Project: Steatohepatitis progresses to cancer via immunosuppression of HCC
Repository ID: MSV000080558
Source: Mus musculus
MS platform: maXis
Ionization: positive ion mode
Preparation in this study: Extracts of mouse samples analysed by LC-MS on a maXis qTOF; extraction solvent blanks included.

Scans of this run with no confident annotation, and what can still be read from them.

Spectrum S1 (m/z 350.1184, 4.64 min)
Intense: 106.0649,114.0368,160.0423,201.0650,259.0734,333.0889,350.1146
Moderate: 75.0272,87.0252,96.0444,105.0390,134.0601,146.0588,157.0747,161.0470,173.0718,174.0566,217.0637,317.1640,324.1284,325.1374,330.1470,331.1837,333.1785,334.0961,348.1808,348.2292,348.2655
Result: [M+H]+ of C16H19N3O4S; a weak lead is Ampicillin, CC1(C)SC2C(NC(=O)C(N)c3ccccc3)C(=O)N2C1C(=O)O or something close to it. Likely class: Lactams. Confidence 0.58.
Candidates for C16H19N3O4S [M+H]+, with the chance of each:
0.58 Ampicillin, CC1(C)SC2C(NC(=O)C(N)c3ccccc3)C(=O)N2C1C(=O)O
0.08 Penicillin T, CC1(C)SC2C(NC(=O)Cc3ccc(N)cc3)C(=O)N2C1C(=O)O
0.04 CC1(C)SC(=O)C(NC(=O)C(N)c2ccccc2)=CNC1C(=O)O
0.30 something else
Assigned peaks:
75.0272 C3H7S+
87.0252 C4H7S+
96.0444 C5H6NO+
106.0649 C7H8N+
114.0368 C5H8NS+
134.0601 C8H8NO+
146.0588 C9H8NO+
157.0747 C10H9N2+ (C6H11NO4S lost)
160.0423 C6H10NO2S+ (C10H10N2O2 lost)
173.0718 C10H9N2O+ (C6H11NO3S lost)
201.0650 C11H9N2O2+ (C5H11NO2S lost)
217.0637 C8H13N2O3S+ (C8H7NO lost)
333.0889 C16H17N2O4S+ (NH3 lost)
350.1146 C16H20N3O4S+ precursor

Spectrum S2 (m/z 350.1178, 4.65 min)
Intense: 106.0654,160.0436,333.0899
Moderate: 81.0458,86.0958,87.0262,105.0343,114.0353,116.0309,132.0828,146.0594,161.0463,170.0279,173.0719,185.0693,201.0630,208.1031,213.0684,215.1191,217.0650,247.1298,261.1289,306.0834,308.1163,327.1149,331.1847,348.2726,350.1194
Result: [M+H]+ of C16H19N3O4S; a weak lead is Ampicillin, CC1(C)SC2C(NC(=O)C(N)c3ccccc3)C(=O)N2C1C(=O)O or something close to it. Confidence 0.57.
Candidates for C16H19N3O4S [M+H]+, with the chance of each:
0.57 Ampicillin, CC1(C)SC2C(NC(=O)C(N)c3ccccc3)C(=O)N2C1C(=O)O
0.04 Penicillin T, CC1(C)SC2C(NC(=O)Cc3ccc(N)cc3)C(=O)N2C1C(=O)O
0.39 something else
Assigned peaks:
81.0458 C4H5N2+
86.0958 C5H12N+
87.0262 C4H7S+
105.0343 C7H5O+
106.0654 C7H8N+
132.0828 C6H14NS+
146.0594 C9H8NO+
160.0436 C6H10NO2S+ (C10H10N2O2 lost)
170.0279 C7H8NO2S+ (C9H12N2O2 lost)
173.0719 C10H9N2O+ (C6H11NO3S lost)
185.0693 C11H9N2O+ (C5H11NO3S lost)
213.0684 C9H13N2O2S+ (C7H7NO2 lost)
217.0650 C8H13N2O3S+ (C8H7NO lost)
333.0899 C16H17N2O4S+ (NH3 lost)
350.1194 C16H20N3O4S+ precursor

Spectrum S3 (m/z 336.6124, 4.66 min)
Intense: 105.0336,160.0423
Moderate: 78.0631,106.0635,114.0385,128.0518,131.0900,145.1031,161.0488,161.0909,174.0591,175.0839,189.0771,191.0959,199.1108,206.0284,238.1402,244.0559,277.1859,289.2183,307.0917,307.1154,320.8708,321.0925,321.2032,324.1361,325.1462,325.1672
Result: No annotation.

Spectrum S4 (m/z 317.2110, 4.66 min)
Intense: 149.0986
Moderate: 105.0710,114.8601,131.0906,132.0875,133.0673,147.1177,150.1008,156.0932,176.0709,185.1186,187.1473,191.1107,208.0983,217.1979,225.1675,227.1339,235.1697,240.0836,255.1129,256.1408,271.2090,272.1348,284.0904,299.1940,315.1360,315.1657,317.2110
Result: Tentative composition C20H29O3+. Much of the strong signal is not assigned to this ion.

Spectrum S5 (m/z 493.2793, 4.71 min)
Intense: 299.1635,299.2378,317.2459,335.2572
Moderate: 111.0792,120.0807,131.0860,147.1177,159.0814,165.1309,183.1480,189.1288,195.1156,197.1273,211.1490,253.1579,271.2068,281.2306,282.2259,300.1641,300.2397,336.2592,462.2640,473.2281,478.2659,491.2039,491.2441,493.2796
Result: Losses from the precursor: C6H8O6 to 317.2459. By mass alone: 131.0860 C10H11+.

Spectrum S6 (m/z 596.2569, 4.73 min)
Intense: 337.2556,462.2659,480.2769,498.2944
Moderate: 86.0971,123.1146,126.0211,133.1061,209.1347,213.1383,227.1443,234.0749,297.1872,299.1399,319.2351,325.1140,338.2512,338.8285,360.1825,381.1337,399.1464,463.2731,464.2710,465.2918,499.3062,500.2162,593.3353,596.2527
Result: [M+H]+ of C26H45NO10S2; a weak lead is 3-Sulfocholyltaurine, CC(CCC(=O)NCCS(=O)(=O)O)C1CCC2C3C(O)CC4CC(OS(=O)(=O)O)CCC4(C)C3CC(O)C12C or something close to it. Likely class: Steroids and steroid derivatives. Confidence 0.51.
Candidates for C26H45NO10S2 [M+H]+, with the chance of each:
0.32 3-Sulfocholyltaurine, CC(CCC(=O)NCCS(=O)(=O)O)C1CCC2C3C(O)CC4CC(OS(=O)(=O)O)CCC4(C)C3CC(O)C12C
0.07 CC(CCC(=O)NCCS(=O)(=O)O)C1CCC2C3C(OS(=O)(=O)O)CC4CC(O)CCC4(C)C3CC(O)C12C
0.03 CC(CCC(=O)NCCS(=O)(=O)O)C1CCC2C3C(OS(=O)(=O)O)C(O)C4CC(O)CCC4(C)C3CCC12C
0.58 something else
Assigned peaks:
86.0971 C5H12N+
126.0211 C2H8NO3S+
133.1061 C7H17S+
209.1347 C13H21S+
234.0749 C12H12NO4+
463.2731 C23H43O7S+ (C3H3NO3S lost)
500.2162 C24H38NO6S2+ (C2H8O4 lost)
596.2527 C26H46NO10S2+ precursor

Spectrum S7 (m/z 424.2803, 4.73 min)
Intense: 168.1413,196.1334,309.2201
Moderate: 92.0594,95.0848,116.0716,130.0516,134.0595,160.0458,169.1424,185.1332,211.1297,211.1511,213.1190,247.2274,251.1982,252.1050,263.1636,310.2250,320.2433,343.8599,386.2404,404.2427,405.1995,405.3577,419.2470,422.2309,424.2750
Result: Likely formula C22H37N3O5 ([M+H]+, ion C22H38N3O5+). This scan alone may not settle the call. Confidence 0.90.
Assigned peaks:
95.0848 C7H11+
116.0716 C5H10NO2+
134.0595 C8H8NO+
185.1332 C14H17+
196.1334 C11H18NO2+
211.1297 C7H19N2O5+
247.2274 C14H31O3+ (C8H7N3O2 lost)
263.1636 C16H23O3+ (C6H15N3O2 lost)
320.2433 C16H34NO5+ (C6H4N2 lost)

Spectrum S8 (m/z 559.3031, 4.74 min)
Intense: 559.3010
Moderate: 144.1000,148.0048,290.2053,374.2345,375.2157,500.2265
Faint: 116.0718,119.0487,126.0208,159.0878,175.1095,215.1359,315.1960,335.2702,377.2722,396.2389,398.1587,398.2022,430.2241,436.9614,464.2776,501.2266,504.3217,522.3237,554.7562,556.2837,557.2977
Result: Likely formula C25H48N2O8S ([M+Na]+, ion C25H48N2NaO8S+). Likely class: Fatty Acyls. Another ion of the same compound would help confirm this. Confidence 0.88.
Assigned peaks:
116.0718 C5H10NO2+
119.0487 C8H7O+
126.0208 C2H8NO3S+
144.1000 C7H14NO2+
159.0878 C8H12N2Na+
175.1095 C10H16NaO+
215.1359 C8H20N2NaO3+
398.1587 C17H29NNaO6S+ (C8H19NO2 lost)
464.2776 C24H43NNaO4S+ (CH5NO4 lost)
500.2265 C22H39NNaO8S+ (C3H9N lost)
501.2266 C21H38N2NaO8S+ (C4H10 lost)
559.3010 C25H48N2NaO8S+ precursor

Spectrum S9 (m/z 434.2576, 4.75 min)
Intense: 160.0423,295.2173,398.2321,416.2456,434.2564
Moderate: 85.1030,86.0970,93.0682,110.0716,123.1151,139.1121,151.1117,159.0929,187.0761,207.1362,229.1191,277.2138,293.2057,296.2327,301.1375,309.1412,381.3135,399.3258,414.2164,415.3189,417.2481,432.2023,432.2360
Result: Tentative composition C21H40NO6S+. This spectrum alone may not be enough to confirm it. Confidence 0.62.
Assigned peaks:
86.0970 C5H12N+
93.0682 C7H9+
123.1151 C9H15+
139.1121 C9H15O+
151.1117 C10H15O+
160.0423 C6H10NO2S+
187.0761 C12H11O2+
207.1362 C13H19O2+
277.2138 C18H29O2+ (C3H11NO4S lost)
398.2321 C21H36NO4S+ (2 H2O lost)
416.2456 C21H38NO5S+ (H2O lost)
434.2564 C21H40NO6S+ precursor

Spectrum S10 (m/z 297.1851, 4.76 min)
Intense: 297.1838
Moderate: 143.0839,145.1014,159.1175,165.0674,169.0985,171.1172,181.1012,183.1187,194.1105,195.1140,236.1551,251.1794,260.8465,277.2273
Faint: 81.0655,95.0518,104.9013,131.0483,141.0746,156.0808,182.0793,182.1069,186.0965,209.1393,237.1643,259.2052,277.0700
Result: Losses from the precursor: CH2O2 to 251.1794, C2H4O2 to 237.1643. By mass alone: 145.1014 C11H13+.

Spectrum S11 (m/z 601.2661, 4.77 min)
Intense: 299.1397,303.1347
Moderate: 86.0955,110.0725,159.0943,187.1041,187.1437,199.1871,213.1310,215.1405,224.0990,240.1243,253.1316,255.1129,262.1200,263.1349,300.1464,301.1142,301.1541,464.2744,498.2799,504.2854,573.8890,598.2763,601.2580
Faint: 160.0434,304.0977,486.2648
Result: Tentative composition C33H37N4O7+. Likely class: Tetrapyrroles and derivatives. Confidence 0.58.
Assigned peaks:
86.0955 C5H12N+
187.1437 C9H19N2O2+
240.1243 C12H18NO4+
255.1129 C15H15N2O2+
263.1349 C9H19N4O5+
301.1142 C11H17N4O6+
301.1541 C17H21N2O3+
304.0977 C19H14NO3+
486.2648 C31H36NO4+ (C2HN3O3 lost)
498.2799 C31H36N3O3+ (C2HNO4 lost)
601.2580 C33H37N4O7+ precursor

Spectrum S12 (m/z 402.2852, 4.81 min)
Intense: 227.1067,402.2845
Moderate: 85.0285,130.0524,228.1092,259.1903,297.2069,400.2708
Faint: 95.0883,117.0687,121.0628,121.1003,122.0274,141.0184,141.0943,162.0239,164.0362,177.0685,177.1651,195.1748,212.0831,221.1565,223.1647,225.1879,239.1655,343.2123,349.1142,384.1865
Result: Tentative composition C21H40NO6+. This scan alone may not settle the call.

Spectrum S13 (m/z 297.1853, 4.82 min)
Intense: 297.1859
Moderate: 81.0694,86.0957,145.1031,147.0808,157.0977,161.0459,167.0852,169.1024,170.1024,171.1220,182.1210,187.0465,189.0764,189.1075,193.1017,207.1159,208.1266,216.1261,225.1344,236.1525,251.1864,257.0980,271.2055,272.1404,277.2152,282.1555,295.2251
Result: By mass alone: 86.0957 C5H12N+. Often a marker: 86.0957 (leucine or isoleucine immonium); isomers are possible.

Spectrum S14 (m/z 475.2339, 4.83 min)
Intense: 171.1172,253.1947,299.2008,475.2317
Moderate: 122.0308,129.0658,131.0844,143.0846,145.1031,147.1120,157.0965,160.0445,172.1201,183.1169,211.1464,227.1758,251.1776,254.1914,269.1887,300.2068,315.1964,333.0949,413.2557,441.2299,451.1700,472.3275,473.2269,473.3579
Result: Tentative composition C26H35O8+. This scan alone may not settle the call. Confidence 0.80.
Assigned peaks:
131.0844 C10H11+
143.0846 C11H11+
171.1172 C13H15+
183.1169 C14H15+
211.1464 C16H19+
251.1776 C19H23+
253.1947 C19H25+
269.1887 C19H25O+
299.2008 C20H27O2+ (C6H8O6 lost)
315.1964 C20H27O3+ (C6H8O5 lost)
333.0949 C17H17O7+ (C9H18O lost)
475.2317 C26H35O8+ precursor

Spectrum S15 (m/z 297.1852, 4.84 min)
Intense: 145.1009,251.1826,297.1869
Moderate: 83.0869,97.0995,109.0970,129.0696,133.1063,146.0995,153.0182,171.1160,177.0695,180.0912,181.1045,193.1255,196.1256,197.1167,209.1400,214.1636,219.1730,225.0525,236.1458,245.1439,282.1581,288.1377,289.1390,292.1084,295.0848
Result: Tentative composition C20H25O2+. Much of the strong signal is not assigned to this ion.

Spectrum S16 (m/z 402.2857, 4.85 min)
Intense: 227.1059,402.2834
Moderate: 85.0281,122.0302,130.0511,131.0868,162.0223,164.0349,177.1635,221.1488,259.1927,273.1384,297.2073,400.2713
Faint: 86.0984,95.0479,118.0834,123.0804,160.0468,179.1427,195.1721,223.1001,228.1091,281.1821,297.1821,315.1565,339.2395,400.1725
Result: Tentative composition C21H40NO6+. This scan alone may not settle the call.

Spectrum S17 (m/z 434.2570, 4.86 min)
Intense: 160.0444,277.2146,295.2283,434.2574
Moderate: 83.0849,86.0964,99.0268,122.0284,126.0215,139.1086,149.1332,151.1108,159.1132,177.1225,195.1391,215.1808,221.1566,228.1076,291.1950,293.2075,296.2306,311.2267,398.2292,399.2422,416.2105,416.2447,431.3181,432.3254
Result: Losses from the precursor: H2O to 416.2447. By mass alone: 149.1332 C11H17+, 86.0964 C5H12N+, 83.0849 C6H11+. Often a marker: 86.0964 (leucine or isoleucine immonium); isomers are possible.

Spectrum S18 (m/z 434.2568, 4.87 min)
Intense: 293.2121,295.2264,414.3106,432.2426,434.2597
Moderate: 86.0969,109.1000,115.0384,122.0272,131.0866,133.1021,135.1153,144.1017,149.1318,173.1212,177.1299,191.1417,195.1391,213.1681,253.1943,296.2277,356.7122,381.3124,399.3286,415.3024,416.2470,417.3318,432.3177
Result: Losses from the precursor: H2O to 416.2470. By mass alone: 86.0969 C5H12N+. Often a marker: 86.0969 (leucine or isoleucine immonium); isomers are possible. Candidate ion formulas, none certain: C21H40NO6S+ (score 0.39, explains 66%).

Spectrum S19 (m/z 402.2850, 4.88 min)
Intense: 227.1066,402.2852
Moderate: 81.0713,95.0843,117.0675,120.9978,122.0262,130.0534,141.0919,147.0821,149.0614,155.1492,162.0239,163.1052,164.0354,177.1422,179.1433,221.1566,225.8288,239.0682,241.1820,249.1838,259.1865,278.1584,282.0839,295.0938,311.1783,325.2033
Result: Tentative composition C21H40NO6+. This scan alone may not settle the call. Much of the strong signal is not assigned to this ion.
